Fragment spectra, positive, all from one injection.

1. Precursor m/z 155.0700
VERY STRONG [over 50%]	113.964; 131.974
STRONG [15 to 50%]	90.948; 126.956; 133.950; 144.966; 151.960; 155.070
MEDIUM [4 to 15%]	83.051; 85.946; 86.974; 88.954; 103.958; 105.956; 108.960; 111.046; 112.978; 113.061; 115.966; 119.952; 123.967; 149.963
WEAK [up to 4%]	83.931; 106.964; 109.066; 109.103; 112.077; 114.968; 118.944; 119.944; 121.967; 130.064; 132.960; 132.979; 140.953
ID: Ion formula probably C8H11O3+. Possibly formed in the source. Much of the strong signal is not assigned to this ion. It comes off at 2.0 min.

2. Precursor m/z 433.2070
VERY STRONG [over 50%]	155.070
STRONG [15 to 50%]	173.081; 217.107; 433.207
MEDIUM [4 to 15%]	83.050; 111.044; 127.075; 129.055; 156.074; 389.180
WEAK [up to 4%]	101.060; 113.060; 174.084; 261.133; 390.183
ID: [M+H]+ of C20H32O10; best candidate, uncertain: 1,4,7,14,17,20-hexaoxacyclohexacosane-8,13,21,26-tetrone, O=C1CCCCC(=O)OCCOCCOC(=O)CCCCC(=O)OCCOCCO1. Class: Carboxylic acids and derivatives. Confidence 0.67. It comes off at 2.0 min.
Chance of each structure for C20H32O10 [M+H]+: 1,4,7,14,17,20-hexaoxacyclohexacosane-8,13,21,26-tetrone, O=C1CCCCC(=O)OCCOCCOC(=O)CCCCC(=O)OCCOCCO1: 0.67; something else: 0.33

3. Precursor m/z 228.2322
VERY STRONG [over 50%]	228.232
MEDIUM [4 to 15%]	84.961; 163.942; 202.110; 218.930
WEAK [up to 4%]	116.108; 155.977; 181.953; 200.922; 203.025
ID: Ion formula probably C14H30NO+. A better scan would help confirm this. It comes off at 2.0 min.

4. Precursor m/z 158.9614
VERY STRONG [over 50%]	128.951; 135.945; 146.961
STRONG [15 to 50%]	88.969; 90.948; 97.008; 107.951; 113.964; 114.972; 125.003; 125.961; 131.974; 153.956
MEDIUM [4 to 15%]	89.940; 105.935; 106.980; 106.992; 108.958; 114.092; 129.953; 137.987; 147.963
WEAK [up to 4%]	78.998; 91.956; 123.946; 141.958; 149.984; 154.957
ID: Likely inorganic or metal-containing ion. Confidence 0.80. It comes off at 2.1 min.

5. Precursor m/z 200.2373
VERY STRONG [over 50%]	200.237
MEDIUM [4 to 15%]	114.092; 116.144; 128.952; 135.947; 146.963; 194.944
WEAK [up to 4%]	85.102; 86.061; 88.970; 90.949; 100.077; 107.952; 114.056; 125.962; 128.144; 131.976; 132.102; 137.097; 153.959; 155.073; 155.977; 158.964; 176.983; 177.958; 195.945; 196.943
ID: Ion formula C13H30N+; adduct and structure open. A better scan would help confirm this. It comes off at 2.1 min.

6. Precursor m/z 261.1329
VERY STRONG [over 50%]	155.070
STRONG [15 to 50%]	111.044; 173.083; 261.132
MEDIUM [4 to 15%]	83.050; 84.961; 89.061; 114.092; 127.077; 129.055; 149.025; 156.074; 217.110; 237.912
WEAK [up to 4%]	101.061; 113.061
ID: Probably not a sample metabolite as such: magnesium adduct ion, MgC12H19N3O2+. Confidence 0.65. It comes off at 2.1 min.

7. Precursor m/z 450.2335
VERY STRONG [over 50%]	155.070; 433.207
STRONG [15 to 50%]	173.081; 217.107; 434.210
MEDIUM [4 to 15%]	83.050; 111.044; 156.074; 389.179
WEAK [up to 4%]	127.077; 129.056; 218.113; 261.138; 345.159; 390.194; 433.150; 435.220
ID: Neutral losses: NH3 to 433.207. Main product ions: 433.207 C20H33O10+, 217.107 C10H17O5+, 173.081 C8H13O4+, 111.044 C6H7O2+. [M+NH4]+ of C20H32O10, probably 1,4,7,14,17,20-hexaoxacyclohexacosane-8,13,21,26-tetrone, O=C1CCCCC(=O)OCCOCCOC(=O)CCCCC(=O)OCCOCCO1. Class: Carboxylic acids and derivatives. Confidence 0.74. It comes off at 2.1 min.
Chance of each structure for C20H32O10 [M+NH4]+: 1,4,7,14,17,20-hexaoxacyclohexacosane-8,13,21,26-tetrone, O=C1CCCCC(=O)OCCOCCOC(=O)CCCCC(=O)OCCOCCO1: 0.74; something else: 0.26

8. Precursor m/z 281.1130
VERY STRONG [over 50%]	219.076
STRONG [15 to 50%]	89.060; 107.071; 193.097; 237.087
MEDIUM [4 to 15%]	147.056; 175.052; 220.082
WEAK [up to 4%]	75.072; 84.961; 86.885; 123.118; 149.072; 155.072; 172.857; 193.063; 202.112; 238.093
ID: By mass alone: 107.071 C4H11O3+, 89.060 C4H9O2+. Often a marker: 89.060 (polyethylene glycol unit); isomers are possible. No confident formula. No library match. It comes off at 2.1 min.

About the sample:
Sample origin: Homo sapiens
Acquired on: Q Exactive
Preparation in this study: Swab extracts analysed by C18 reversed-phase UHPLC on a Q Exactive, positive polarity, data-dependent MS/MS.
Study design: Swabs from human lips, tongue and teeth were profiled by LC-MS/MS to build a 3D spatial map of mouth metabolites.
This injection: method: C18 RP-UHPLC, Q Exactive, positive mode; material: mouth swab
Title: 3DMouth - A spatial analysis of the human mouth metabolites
